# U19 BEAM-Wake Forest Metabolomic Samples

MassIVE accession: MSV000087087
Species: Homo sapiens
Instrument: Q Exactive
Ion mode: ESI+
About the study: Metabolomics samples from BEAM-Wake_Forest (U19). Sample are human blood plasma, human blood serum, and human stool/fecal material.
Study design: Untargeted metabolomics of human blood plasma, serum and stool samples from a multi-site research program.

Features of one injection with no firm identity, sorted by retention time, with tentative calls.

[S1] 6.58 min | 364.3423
{"mz_array": [57.070, 71.086, 85.101, 89.060, 90.063, 90.977, 91.889, 107.071, 133.086, 151.097, 152.100, 158.964], "intensity_array": [0.019, 0.012, 0.012, 0.818, 0.030, 0.049, 0.022, 0.047, 0.100, 1.000, 0.063, 0.022], "assignment": ["", "", "", "", "", "", "", "C4H11O3+", "", "C6H15O4+", "", ""]}
Annotation: Tentatively 2-[2-(2-tetradecoxyethoxy)ethoxy]ethanol, CCCCCCCCCCCCCCOCCOCCOCCO or a related isomer (C20H42O4, [M+NH4]+). Class: Organooxygen compounds.
Chance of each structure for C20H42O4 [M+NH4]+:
2-[2-(2-tetradecoxyethoxy)ethoxy]ethanol, CCCCCCCCCCCCCCOCCOCCOCCO: 52%
2-[2-(2-tetradecan-2-yloxyethoxy)ethoxy]ethanol, CCCCCCCCCCCCC(C)OCCOCCOCCO: 5%
none of these: 43%

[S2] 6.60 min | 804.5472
{"mz_array": [69.070, 83.086, 97.101, 125.096, 135.117, 153.091, 171.102, 189.112, 221.154, 229.144, 257.175, 285.206, 315.217, 343.248], "intensity_array": [0.477, 0.161, 0.348, 0.484, 0.162, 0.204, 0.282, 0.525, 0.165, 0.360, 1.000, 0.184, 0.241, 0.373], "assignment": ["C5H9+", "C6H11+", "C7H13+", "C8H13O+", "C10H15+", "C9H13O2+", "C9H15O3+", "C9H17O4+", "C14H21O2+", "C12H21O4+", "C14H25O4+", "C16H29O4+", "C17H31O5+", "C19H35O5+"]}
Annotation: Likely formula C42H74O13 ([M+NH4]+, ion C42H78NO13+).

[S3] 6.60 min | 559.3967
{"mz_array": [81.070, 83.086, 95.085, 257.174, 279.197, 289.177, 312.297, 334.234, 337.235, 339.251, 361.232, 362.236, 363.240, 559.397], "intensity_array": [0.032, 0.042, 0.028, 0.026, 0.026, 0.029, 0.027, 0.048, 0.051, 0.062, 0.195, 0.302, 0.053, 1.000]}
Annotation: Small ions: 95.085 C7H11+, 83.086 C6H11+, 81.070 C6H9+. No formula scored well. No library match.

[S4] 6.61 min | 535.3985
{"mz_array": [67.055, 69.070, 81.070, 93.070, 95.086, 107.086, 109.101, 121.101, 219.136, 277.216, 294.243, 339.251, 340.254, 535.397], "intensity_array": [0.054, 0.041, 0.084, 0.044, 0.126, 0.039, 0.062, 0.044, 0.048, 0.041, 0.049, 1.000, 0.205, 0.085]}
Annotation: Small ions: 109.101 C8H13+, 95.086 C7H11+, 81.070 C6H9+, 67.055 C5H7+. No formula scored well. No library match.

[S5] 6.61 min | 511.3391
{"mz_array": [57.070, 67.055, 69.070, 71.086, 81.070, 95.086, 97.101, 109.101, 123.117, 125.096, 189.112, 375.227, 493.326, 511.338], "intensity_array": [0.112, 0.122, 0.228, 0.112, 0.187, 0.247, 0.195, 0.241, 0.118, 0.202, 0.139, 0.461, 0.163, 1.000], "assignment": ["C4H9+", "C5H7+", "C5H9+", "C5H11+", "C6H9+", "C7H11+", "C7H13+", "C8H13+", "C9H15+", "C8H13O+", "C9H17O4+", "", "", "precursor"]}
Annotation: Tentative composition C30H48NaO5+. Another ion of the same compound would help confirm this.

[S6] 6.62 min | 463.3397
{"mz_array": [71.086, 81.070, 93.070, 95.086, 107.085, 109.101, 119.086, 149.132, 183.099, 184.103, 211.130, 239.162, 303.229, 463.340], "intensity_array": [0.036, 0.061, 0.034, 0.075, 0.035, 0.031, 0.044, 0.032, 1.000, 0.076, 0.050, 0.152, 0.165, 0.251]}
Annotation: Small ions: 95.086 C7H11+, 81.070 C6H9+. Tentative formulas, best first: C26H48NaO5+ (85% of fragment height). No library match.

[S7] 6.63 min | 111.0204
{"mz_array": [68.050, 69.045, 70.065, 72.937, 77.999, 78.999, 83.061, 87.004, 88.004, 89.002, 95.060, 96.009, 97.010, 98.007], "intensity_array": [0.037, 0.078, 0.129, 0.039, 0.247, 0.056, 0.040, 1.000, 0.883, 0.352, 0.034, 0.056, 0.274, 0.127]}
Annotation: No formula scored well. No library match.

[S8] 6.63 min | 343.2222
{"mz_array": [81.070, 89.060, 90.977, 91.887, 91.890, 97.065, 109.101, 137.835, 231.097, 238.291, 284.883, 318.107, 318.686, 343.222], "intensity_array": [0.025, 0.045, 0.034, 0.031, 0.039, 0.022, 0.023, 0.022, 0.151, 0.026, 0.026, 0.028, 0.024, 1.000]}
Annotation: Small ions: 109.101 C8H13+, 97.065 C6H9O+, 89.060 C4H9O2+, 81.070 C6H9+. No formula scored well. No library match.
